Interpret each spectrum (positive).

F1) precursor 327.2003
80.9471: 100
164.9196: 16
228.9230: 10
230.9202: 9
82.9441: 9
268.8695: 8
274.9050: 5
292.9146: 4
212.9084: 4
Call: The ion is C14H31O8+. This scan alone may not settle the call. Some main peaks are unassigned, so the spectrum may be mixed. RT 0.6 min.

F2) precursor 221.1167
221.1153: 100 C13H17O3+ precursor
165.0535: 38 C9H9O3+
179.1053: 29 C11H15O2+
203.1044: 8 C13H15O2+
175.1107: 4 C12H15O+
175.0746: 4 C11H11O2+
193.1218: 4 C12H17O2+
193.0861: 4
161.0955: 4 C11H13O+
203.0695: 4
161.0592: 4 C10H9O2+
175.1473: 3
121.0646: 3 C8H9O+
133.1007: 3 C10H13+
161.1312: 3
147.1163: 3 C11H15+
203.1420: 2
111.0798: 2 C7H11O+
Call: C13H17O3+; most likely C13H16O3 as [M+H]+. No structure assigned. Estimated probability 0.78. RT 0.2 min.

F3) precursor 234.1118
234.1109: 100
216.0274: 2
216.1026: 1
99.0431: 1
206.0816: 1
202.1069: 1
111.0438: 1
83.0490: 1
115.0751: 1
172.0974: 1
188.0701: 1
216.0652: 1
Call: The ion is C13H16NO3+. This scan alone may not settle the call. RT 1.1 min.

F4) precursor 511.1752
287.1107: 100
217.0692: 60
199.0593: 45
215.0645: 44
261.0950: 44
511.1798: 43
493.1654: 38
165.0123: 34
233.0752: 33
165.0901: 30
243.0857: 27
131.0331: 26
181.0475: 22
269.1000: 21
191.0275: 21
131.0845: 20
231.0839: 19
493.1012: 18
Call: By mass alone: 165.0901 C10H13O2+, 131.0845 C10H11+, 131.0331 C5H7O4+. RT 1.2 min.

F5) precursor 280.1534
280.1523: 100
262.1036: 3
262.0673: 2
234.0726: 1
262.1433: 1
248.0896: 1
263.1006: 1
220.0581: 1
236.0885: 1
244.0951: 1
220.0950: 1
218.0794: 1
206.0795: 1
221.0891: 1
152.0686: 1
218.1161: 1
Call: The ion is C15H22NO4+. Another ion of the same compound would help confirm this. RT 1.2 min.

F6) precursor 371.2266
89.0589: 100 C4H9O2+
133.0850: 88 C6H13O3+
177.1113: 14 C8H17O4+
296.8615: 6
107.0692: 4 C4H11O3+
149.1165: 3
87.0435: 3
Call: [M+H]+ of C16H34O9; best candidate, uncertain: Octaethylene glycol, OCCOCCOCCOCCOCCOCCOCCOCCO. Class: Organooxygen compounds. Estimated probability 0.56. RT 0.8 min.
Possible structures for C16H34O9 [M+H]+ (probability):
Octaethylene glycol, OCCOCCOCCOCCOCCOCCOCCOCCO (56%)
other (44%)

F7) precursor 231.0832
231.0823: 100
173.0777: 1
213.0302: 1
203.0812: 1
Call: C8H16NaO6+; most likely C8H16O6 as [M+Na]+. No structure assigned. RT 1.4 min.

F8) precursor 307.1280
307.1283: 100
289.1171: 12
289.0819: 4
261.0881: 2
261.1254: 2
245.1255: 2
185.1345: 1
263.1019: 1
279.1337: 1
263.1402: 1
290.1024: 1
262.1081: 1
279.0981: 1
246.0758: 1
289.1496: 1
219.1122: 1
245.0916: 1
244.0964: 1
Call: Tentative composition C15H19N2O5+. This scan alone may not settle the call. RT 1.3 min.

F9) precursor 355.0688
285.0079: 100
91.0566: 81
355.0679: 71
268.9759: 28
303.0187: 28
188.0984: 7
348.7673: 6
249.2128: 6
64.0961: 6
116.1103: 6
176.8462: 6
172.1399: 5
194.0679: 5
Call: Reads as siloxane background ion. This scan alone may not settle the call. Estimated probability 0.93. RT 0.2 min.

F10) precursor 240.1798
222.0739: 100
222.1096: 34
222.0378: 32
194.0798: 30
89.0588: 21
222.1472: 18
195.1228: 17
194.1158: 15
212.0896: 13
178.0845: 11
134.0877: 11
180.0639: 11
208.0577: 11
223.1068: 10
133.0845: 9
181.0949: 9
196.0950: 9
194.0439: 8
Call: The ion is C10H26NO5+. This scan alone may not settle the call. RT 1.2 min.

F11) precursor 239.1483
89.0589: 100 C4H9O2+
133.0850: 69 C6H13O3+
239.1459: 20 C10H23O6+ precursor
177.1110: 8 C8H17O4+
151.0954: 6 C6H15O4+
180.8927: 6
195.1217: 5 C8H19O5+
107.0693: 5 C4H11O3+
179.1052: 4
221.1161: 4
193.1208: 4
179.0695: 4
203.1047: 4
Call: [M+H]+ of C10H22O6; best candidate, uncertain: pentaethylene glycol, OCCOCCOCCOCCOCCO. Class: Organooxygen compounds. Estimated probability 0.60. RT 0.8 min.
Possible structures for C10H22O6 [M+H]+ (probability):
pentaethylene glycol, OCCOCCOCCOCCOCCO (60%)
other (40%)

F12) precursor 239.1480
89.0589: 100 C4H9O2+
133.0849: 60 C6H13O3+
239.1447: 24 C10H23O6+ precursor
221.1146: 13
151.0950: 9 C6H15O4+
177.1105: 9 C8H17O4+
165.0529: 9
92.9520: 6
127.1185: 6
193.0846: 5
197.0791: 5
107.0692: 5 C4H11O3+
85.9715: 5
84.8787: 5
195.0085: 5
58.9008: 5
Call: [M+H]+ of C10H22O6; best candidate, uncertain: pentaethylene glycol, OCCOCCOCCOCCOCCO. Class: Organooxygen compounds. Estimated probability 0.59. RT 0.0 min.
Possible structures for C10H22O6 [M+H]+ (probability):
pentaethylene glycol, OCCOCCOCCOCCOCCO (59%)
other (41%)

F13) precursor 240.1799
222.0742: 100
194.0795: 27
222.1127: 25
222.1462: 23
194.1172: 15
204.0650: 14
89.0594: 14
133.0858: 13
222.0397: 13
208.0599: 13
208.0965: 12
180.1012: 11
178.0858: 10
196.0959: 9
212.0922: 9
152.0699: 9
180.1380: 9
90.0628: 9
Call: The ion is C10H26NO5+. This scan alone may not settle the call. RT 1.0 min.

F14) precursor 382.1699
364.1055: 100
186.0752: 63 C8H12NO4+
204.0850: 62 C8H14NO5+
138.0539: 56 C7H8NO2+
336.1116: 46
190.1057: 43 C8H16NO4+
174.1119: 39 C8H16NO3+
364.1462: 38
168.0645: 35 C8H10NO3+
144.0648: 32 C6H10NO3+
126.0543: 30 C6H8NO2+
318.0993: 30
160.0966: 26 C7H14NO3+
346.0927: 26
188.1284: 21
178.1074: 20
347.0842: 19
204.1231: 19
Call: C15H28NO10+; most likely C15H27NO10 as [M+H]+. No structure assigned. Estimated probability 0.77. RT 1.0 min.
Possible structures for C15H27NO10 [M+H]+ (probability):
alpha-Fucp-(1->3)-GlcpNAcOMe, COC1OC(CO)C(O)C(OC2OC(C)C(O)C(O)C2O)C1NC(C)=O (10%)
COC1OC(CO)C(OC2OC(C)C(O)C(O)C2O)C(O)C1NC(C)=O (4%)
other (86%)

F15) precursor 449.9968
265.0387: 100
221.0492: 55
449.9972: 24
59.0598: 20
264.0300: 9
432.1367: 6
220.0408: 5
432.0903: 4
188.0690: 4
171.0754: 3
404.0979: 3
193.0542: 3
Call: By mass alone: 59.0598 C2H7N2+. Formula candidates: C18H13ClN3O5S2+ (79% of fragment height). RT 1.1 min.

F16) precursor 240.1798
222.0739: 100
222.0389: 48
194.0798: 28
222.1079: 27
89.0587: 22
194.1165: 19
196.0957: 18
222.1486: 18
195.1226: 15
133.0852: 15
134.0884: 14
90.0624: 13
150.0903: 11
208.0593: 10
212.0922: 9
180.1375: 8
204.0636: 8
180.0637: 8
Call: The ion is C10H26NO5+. This scan alone may not settle the call. RT 1.2 min.

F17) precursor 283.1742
89.0588: 100 C4H9O2+
133.0849: 61 C6H13O3+
177.1111: 15 C8H17O4+
81.9112: 8
152.8414: 6
238.2777: 6
146.9163: 6
152.9009: 6
228.0121: 5
257.0732: 5
272.8777: 5
Call: [M+H]+ of C12H26O7; probably Hexaethylene glycol, OCCOCCOCCOCCOCCOCCO or a near isomer. Class: Organooxygen compounds. Estimated probability 0.79. RT 0.1 min.
Possible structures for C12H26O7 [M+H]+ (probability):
Hexaethylene glycol, OCCOCCOCCOCCOCCOCCO (43%)
other (57%)

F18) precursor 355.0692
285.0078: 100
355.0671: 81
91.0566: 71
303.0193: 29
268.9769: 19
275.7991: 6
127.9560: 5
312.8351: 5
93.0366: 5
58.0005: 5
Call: Reads as siloxane background ion. Estimated probability 0.95. RT 0.1 min.

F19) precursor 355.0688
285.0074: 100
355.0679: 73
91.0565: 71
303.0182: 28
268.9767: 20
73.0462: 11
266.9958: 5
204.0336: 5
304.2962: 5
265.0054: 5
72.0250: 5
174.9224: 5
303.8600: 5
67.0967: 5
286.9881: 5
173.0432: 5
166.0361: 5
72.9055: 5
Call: Reads as siloxane background ion. Estimated probability 0.95. RT 0.4 min.

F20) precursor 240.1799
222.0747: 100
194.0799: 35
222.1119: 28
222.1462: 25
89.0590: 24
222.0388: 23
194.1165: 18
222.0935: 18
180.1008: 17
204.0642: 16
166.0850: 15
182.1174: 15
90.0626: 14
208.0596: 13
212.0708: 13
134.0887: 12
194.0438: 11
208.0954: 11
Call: The ion is C10H26NO5+. This scan alone may not settle the call. RT 1.0 min.

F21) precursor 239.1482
89.0588: 100 C4H9O2+
133.0849: 67 C6H13O3+
239.1448: 30 C10H23O6+ precursor
221.1169: 10
177.1105: 9 C8H17O4+
193.1213: 7
197.8046: 6
170.2107: 6
184.2069: 6
144.9356: 6
Call: [M+H]+ of C10H22O6; best candidate, uncertain: pentaethylene glycol, OCCOCCOCCOCCOCCO. Class: Organooxygen compounds. Estimated probability 0.60. RT 0.1 min.
Possible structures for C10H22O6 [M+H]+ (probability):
pentaethylene glycol, OCCOCCOCCOCCOCCO (60%)
other (40%)

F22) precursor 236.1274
236.1263: 100 C13H18NO3+ precursor
218.0786: 3
218.1168: 2 C13H16NO2+
146.0801: 2 C6H12NO3+
190.0845: 1 C11H12NO2+
121.0752: 1
132.1005: 1 C6H14NO2+
208.0949: 1 C11H14NO3+
204.1209: 1
192.1001: 1 C11H14NO2+
162.0901: 1 C10H12NO+
218.0426: 1
190.1197: 1
Call: Tentative composition C13H18NO3+. Estimated probability 0.65. RT 1.3 min.

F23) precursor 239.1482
89.0590: 100 C4H9O2+ (*CCOCCO)
133.0849: 71 C6H13O3+ (*CCOCCOCCO)
239.1454: 26 C10H23O6+ precursor
221.1165: 9
179.1062: 7
177.1109: 7 C8H17O4+ (*CCOCCOCCOCCO)
100.9953: 6
121.1417: 6
195.1176: 6
67.0744: 6
200.9001: 6
176.1788: 6
61.0126: 5
Call: [M+H]+ of C10H22O6, probably pentaethylene glycol, OCCOCCOCCOCCOCCO. Class: Organooxygen compounds. This scan alone may not settle the call. Estimated probability 0.83. RT 0.5 min.
Possible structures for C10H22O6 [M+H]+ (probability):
pentaethylene glycol, OCCOCCOCCOCCOCCO (83%)
other (17%)

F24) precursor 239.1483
89.0589: 100 C4H9O2+ (*CCOCCO)
133.0850: 78 C6H13O3+ (*CCOCCOCCO)
239.1445: 32 C10H23O6+ precursor
221.1161: 12
151.0964: 11 C6H15O4+ (*OCCOCCOCCO)
221.0806: 10
177.1110: 7 C8H17O4+ (*CCOCCOCCOCCO)
195.1241: 7
201.7827: 6
236.0375: 6
193.1215: 6
107.0697: 6 C4H11O3+ (*OCCOCCO)
59.0868: 5
59.9891: 5
62.8841: 5
Call: [M+H]+ of C10H22O6, probably pentaethylene glycol, OCCOCCOCCOCCOCCO. Class: Organooxygen compounds. This scan alone may not settle the call. Estimated probability 0.83. RT 0.2 min.
Possible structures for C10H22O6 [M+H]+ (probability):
pentaethylene glycol, OCCOCCOCCOCCOCCO (83%)
other (17%)

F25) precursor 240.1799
195.1214: 100 C8H19O5+
222.0743: 38
133.0849: 33
89.0589: 30 C4H9O2+
194.0800: 12
222.1083: 11
222.1449: 8
151.0959: 7 C6H15O4+
208.0595: 7
177.1118: 6 C8H17O4+
204.0648: 6
180.0650: 5
178.0860: 5
134.0886: 5
90.0627: 4
222.0408: 4
152.0699: 4
107.0696: 4
Call: [M+NH4]+ of C10H22O5; best candidate, uncertain: 3,6,9,12-Tetraoxatetradecan-1-ol, CCOCCOCCOCCOCCO. Estimated probability 0.62. RT 1.4 min.
Possible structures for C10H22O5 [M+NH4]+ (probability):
3,6,9,12-Tetraoxatetradecan-1-ol, CCOCCOCCOCCOCCO (62%)
other (38%)

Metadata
Source given for the study: environmental samples
Mass spectrometer: LTQ Orbitrap Elite
Sample: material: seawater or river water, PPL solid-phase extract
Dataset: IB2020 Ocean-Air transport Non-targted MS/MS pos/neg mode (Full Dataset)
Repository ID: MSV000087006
